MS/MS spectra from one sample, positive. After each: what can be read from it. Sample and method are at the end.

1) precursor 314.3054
strong (>30%): 90.0551 [C3H8NO2+]
medium (5-30%): 57.0703 [C4H9+] 71.0859 [C5H11+] 314.3050 [precursor]
weak (<5%): 85.1011 [C6H13+]
Call: Ion C19H40NO2+, likely [M+H]+ of C19H39NO2; structure open. Confidence 0.71. RT = 385 s

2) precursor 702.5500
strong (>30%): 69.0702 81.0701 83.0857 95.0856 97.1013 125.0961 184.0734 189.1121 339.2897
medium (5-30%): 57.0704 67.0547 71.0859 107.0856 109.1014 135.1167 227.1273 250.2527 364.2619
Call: Small ions: 135.1167 C10H15+, 109.1014 C8H13+, 107.0856 C8H11+, 97.1013 C7H13+, 95.0856 C7H11+, 83.0857 C6H11+, 81.0701 C6H9+, 71.0859 C5H11+, 69.0702 C5H9+, 67.0547 C5H7+, 57.0704 C4H9+. RT = 382 s

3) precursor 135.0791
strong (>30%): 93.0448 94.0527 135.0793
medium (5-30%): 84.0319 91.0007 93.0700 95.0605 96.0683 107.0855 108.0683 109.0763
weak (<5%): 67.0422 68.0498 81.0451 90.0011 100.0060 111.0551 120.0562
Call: Neutral losses: HCN to 108.0683, CO to 107.0855. Small ions: 107.0855 C8H11+, 95.0605 C5H7N2+, 93.0700 C7H9+, 93.0448 C5H5N2+. RT = 381 s

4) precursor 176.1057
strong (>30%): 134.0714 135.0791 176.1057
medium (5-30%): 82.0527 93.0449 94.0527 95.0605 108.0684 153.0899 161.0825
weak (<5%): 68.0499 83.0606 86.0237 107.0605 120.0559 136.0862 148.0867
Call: Unknown. RT = 386 s

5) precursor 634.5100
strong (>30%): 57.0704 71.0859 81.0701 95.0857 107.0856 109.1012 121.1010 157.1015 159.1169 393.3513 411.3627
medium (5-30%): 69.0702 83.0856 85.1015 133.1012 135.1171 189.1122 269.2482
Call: Small ions: 159.1169 C12H15+, 157.1015 C12H13+, 135.1171 C10H15+, 109.1012 C8H13+, 107.0856 C8H11+, 95.0857 C7H11+, 85.1015 C6H13+, 83.0856 C6H11+, 81.0701 C6H9+, 71.0859 C5H11+, 69.0702 C5H9+, 57.0704 C4H9+. RT = 384 s

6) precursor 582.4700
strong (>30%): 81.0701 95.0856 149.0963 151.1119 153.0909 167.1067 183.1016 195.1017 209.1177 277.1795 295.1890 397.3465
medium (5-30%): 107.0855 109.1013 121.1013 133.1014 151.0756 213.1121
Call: Small ions: 109.1013 C8H13+, 107.0855 C8H11+, 95.0856 C7H11+, 81.0701 C6H9+. Formula candidates: C34H64NO6+ (score 0.18, explains 94%). RT = 380 s

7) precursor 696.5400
strong (>30%): 95.0857 [C7H11+] 99.0442 [C5H7O2+] 119.0857 [C9H11+] 262.2529 [C18H32N+]
medium (5-30%): 81.0701 [C6H9+] 93.0702 [C7H9+] 107.0856 [C8H11+] 109.0648 [C7H9O+] 109.1012 [C8H13+] 121.1012 127.0751 [C7H11O2+] 133.1011 137.0964 [C9H13O+] 145.1012 [C11H13+] 149.0963 [C10H13O+] 153.0909 [C9H13O2+] 167.1068 [C10H15O2+] 183.1020 [C10H15O3+]
Call: Ion formula probably C40H74NO8+. This scan alone may not settle the call. Confidence 0.73. RT = 379 s

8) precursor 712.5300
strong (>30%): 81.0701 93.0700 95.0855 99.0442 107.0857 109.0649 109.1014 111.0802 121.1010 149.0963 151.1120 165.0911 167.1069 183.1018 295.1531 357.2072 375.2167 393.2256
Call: Small ions: 109.1014 C8H13+, 107.0857 C8H11+, 95.0855 C7H11+, 93.0700 C7H9+, 81.0701 C6H9+. Formula candidates: C40H75NO7P+ (score 0.33, explains 100%). RT = 384 s

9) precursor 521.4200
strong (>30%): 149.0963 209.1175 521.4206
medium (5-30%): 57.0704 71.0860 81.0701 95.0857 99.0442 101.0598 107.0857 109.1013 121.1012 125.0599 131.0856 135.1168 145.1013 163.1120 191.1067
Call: Formula candidates: C32H57O5+ (score 0.82, explains 100%). If C32H57O5+: fragments: 209.1175 C12H17O3+, 191.1067 C12H15O2+, 163.1120 C11H15O+, 149.0963 C10H13O+, 145.1013 C11H13+, 135.1168 C10H15+, 131.0856 C10H11+, 125.0599 C7H9O2+, 109.1013 C8H13+, 107.0857 C8H11+, 101.0598 C5H9O2+, 99.0442 C5H7O2+, 95.0857 C7H11+, 81.0701 C6H9+, 71.0860 C5H11+, 57.0704 C4H9+. RT = 387 s

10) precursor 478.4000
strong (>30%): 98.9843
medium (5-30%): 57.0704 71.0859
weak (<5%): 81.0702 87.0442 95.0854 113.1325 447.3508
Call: Small ions: 71.0859 C5H11+, 57.0704 C4H9+. RT = 386 s

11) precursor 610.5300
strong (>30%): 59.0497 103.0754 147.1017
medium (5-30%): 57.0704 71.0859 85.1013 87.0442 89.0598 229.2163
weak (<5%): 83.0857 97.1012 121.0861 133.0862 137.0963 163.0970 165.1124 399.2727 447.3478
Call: Small ions: 89.0598 C4H9O2+, 87.0442 C4H7O2+, 85.1013 C6H13+, 71.0859 C5H11+, 59.0497 C3H7O+, 57.0704 C4H9+. RT = 387 s

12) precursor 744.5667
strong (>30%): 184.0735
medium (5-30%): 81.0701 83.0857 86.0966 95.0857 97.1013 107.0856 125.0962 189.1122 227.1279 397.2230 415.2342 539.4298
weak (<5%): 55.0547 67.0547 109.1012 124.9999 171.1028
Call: Small ions: 107.0856 C8H11+, 97.1013 C7H13+, 95.0857 C7H11+, 86.0966 C5H12N+, 83.0857 C6H11+, 81.0701 C6H9+. RT = 386 s

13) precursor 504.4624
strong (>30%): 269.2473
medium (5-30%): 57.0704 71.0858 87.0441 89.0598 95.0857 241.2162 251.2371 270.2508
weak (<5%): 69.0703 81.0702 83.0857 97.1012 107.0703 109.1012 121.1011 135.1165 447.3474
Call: Formula candidates: C29H62NO5+ (score 0.65, explains 92%). Top candidate: [M+NH4]+ of C29H58O5. If C29H62NO5+: main product ions: 269.2473 C17H33O2+, 251.2371 C17H31O+, 241.2162 C15H29O2+, 107.0703 C4H11O3+, 95.0857 C7H11+, 87.0441 C4H7O2+, 81.0702 C6H9+, 71.0858 C5H11+, 57.0704 C4H9+. RT = 380 s

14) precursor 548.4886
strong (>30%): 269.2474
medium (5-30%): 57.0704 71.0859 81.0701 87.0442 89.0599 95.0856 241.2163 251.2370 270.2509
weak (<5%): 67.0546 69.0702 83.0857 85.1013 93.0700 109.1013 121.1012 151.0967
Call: Formula candidates: C31H66NO6+ (score 0.51, explains 96%). Top candidate: [M+NH4]+ of C31H62O6. If C31H66NO6+: assigned ions: 269.2474 C17H33O2+, 251.2370 C17H31O+, 241.2163 C15H29O2+, 95.0856 C7H11+, 87.0442 C4H7O2+, 81.0701 C6H9+, 71.0859 C5H11+, 57.0704 C4H9+. RT = 378 s

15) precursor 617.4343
strong (>30%): 333.1670 [C17H26NaO5+] 617.4380 [precursor]
medium (5-30%): 57.0703 [C4H9+] 59.0496 [C3H7O+] 71.0858 [C5H11+] 81.0701 [C6H9+] 83.0857 [C6H11+] 87.0442 [C4H7O2+] 95.0855 [C7H11+] 97.1013 [C7H13+] 109.1012 [C8H13+] 125.0964 227.1274 [C12H19O4+] 295.2634 [C19H35O2+] 343.2116 361.1982 [C19H30NaO5+]
weak (<5%): 85.1013 [C6H13+] 107.0855 [C8H11+]
Call: Ion formula probably C35H62NaO7+. This scan alone may not settle the call. Confidence 0.59. RT = 379 s

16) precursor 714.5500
strong (>30%): 81.0701 [C6H9+] 95.0856 [C7H11+] 109.1014 [C8H13+] 123.1169 [C9H15+] 125.0960 227.1275 [C12H19O4+] 262.2528 [C18H32N+]
medium (5-30%): 83.0858 [C6H11+] 93.0700 [C7H9+] 97.1013 [C7H13+] 99.0442 [C5H7O2+] 107.0855 [C8H11+] 109.0650 [C7H9O+] 111.0805 [C7H11O+] 133.1014 149.0961 [C10H13O+] 167.1073 [C10H15O2+] 189.1122 [C9H17O4+]
Call: A weak lead: HexCer 34:2;O3, C40H75NO9, [M+H]+. This scan alone may not settle the call. Confidence 0.60. RT = 383 s

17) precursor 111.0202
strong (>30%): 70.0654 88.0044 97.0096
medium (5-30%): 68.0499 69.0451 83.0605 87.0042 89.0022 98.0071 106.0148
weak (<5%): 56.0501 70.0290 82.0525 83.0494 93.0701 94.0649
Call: Unassigned. RT = 381 s

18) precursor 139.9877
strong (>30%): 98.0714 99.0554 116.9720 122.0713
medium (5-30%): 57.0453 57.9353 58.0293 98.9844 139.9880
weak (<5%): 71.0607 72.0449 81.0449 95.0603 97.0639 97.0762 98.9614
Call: Unassigned. RT = 386 s

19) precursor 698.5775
strong (>30%): 57.0704 [C4H9+] 59.0497 [C3H7O+] 71.0859 [C5H11+] 85.1014 [C6H13+] 87.0442 [C4H7O2+] 89.0598 103.0755 [C5H11O2+] 147.1017 [C7H15O3+]
medium (5-30%): 81.0701 [C6H9+] 83.0857 [C6H11+] 95.0856 [C7H11+] 99.0440 [C5H7O2+] 109.1014 [C8H13+] 133.0862 133.1012 149.0962 [C10H13O+] 151.1118 [C10H15O+] 262.2530 [C18H32N+]
Call: Ion formula probably C37H80NO10+. Confidence 0.67. RT = 383 s

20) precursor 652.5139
strong (>30%): 81.0701 [C6H9+] 95.0856 [C7H11+] 189.1122 [C9H17O4+] 393.3522 411.3623
medium (5-30%): 71.0860 [C5H11+] 97.1013 [C7H13+] 99.0441 [C5H7O2+] 107.0856 [C8H11+] 109.1013 [C8H13+] 133.1014 135.1168 [C10H15+] 157.1011 [C12H13+] 159.1169 [C12H15+] 284.2943 [C18H38NO+] 383.3684 [C28H47+] 429.3733 [C29H49O2+] 634.6502
Call: Ion formula probably C38H70NO7+. This scan alone may not settle the call. Confidence 0.63. RT = 382 s

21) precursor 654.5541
strong (>30%): 59.0497 [C3H7O+] 89.0598 103.0754 [C5H11O2+] 147.1017 [C7H15O3+]
medium (5-30%): 57.0704 [C4H9+] 71.0859 [C5H11+] 83.0857 [C6H11+] 85.1013 [C6H13+] 87.0442 [C4H7O2+] 133.0860 183.1018 [C10H15O3+] 229.2160 [C14H29O2+]
weak (<5%): 73.0652 [C4H9O+] 81.0701 [C6H9+] 97.1014 [C7H13+] 121.0861 131.0706 [C6H11O3+] 447.3470
Call: Tentatively CCCCCCCCCCCCCCCCCCOCCOCCOCCOCCOCCOCCOCCOCCOC or a related isomer (C35H72O9, [M+NH4]+). Confidence 0.52. RT = 385 s.
Possible structures for C35H72O9 [M+NH4]+ (probability): CCCCCCCCCCCCCCCCCCOCCOCCOCCOCCOCCOCCOCCOCCOC, p=38%; not listed, p=62%

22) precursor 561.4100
strong (>30%): 305.1719 [C16H26NaO4+] 561.4117 [precursor]
medium (5-30%): 81.0702 [C6H9+] 95.0857 [C7H11+] 109.1012 [C8H13+] 277.1390 283.2634 [C18H35O2+]
weak (<5%): 57.0704 [C4H9+] 67.0546 [C5H7+] 71.0857 [C5H11+] 83.0856 [C6H11+] 85.1011 [C6H13+] 99.0440 [C5H7O2+] 107.0854 [C8H11+] 133.1008 135.1165 151.1120 [C10H15O+] 255.2317 [C16H31O2+]
Call: Ion formula probably C32H58NaO6+. This scan alone may not settle the call. Confidence 0.73. RT = 384 s

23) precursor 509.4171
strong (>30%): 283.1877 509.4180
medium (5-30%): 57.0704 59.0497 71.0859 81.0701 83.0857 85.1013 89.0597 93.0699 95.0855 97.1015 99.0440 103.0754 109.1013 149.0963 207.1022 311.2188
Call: Small ions: 109.1013 C8H13+, 97.1015 C7H13+, 95.0855 C7H11+, 93.0699 C7H9+, 89.0597 C4H9O2+, 85.1013 C6H13+, 83.0857 C6H11+, 81.0701 C6H9+, 71.0859 C5H11+, 59.0497 C3H7O+, 57.0704 C4H9+. Formula candidates: C29H58NaO5+ (score 0.09, explains 100%). RT = 380 s

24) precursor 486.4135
strong (>30%): 69.0703 [C5H9+] 95.0856 [C7H11+] 97.0649 [C6H9O+] 125.0598 [C7H9O2+] 143.0704 [C7H11O3+]
medium (5-30%): 57.0704 [C4H9+] 67.0546 [C5H7+] 71.0858 [C5H11+] 81.0702 [C6H9+] 83.0857 [C6H11+] 85.1015 [C6H13+] 97.1012 [C7H13+] 109.1014 [C8H13+] 111.1168 [C8H15+] 115.0753 [C6H11O2+] 123.1167 [C9H15+] 201.0881 309.3145 [C21H41O+]
Call: Ion C28H56NO5+, likely [M+NH4]+ of C28H52O5; structure open. This scan alone may not settle the call. Confidence 0.82. RT = 382 s

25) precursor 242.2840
strong (>30%): 57.0704 [C4H9+] 71.0859 [C5H11+] 242.2845 [precursor]
medium (5-30%): 85.1014 [C6H13+] 114.9562 178.9599 202.1086 220.1199
weak (<5%): 62.9517 90.1054 94.9808 130.9291 132.9671 161.0820 196.9692 201.9770
Call: Ion formula C16H36N+; adduct and structure open. Class: Organonitrogen compounds. This scan alone may not settle the call. Confidence 0.98. RT = 383 s

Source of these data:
Organism: Homo sapiens
MS platform: Q Exactive
Preparation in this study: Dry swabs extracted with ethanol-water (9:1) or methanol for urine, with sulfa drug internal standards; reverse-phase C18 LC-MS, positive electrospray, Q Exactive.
Sample: material: oral cavity; clinical group: healthy; method: C18 positive ESI, Q Exactive; extract: ethanol-water (9:1)
Title: Amerindians UrbanizationGradient
Tags: feces, urine, skin, urban
Repository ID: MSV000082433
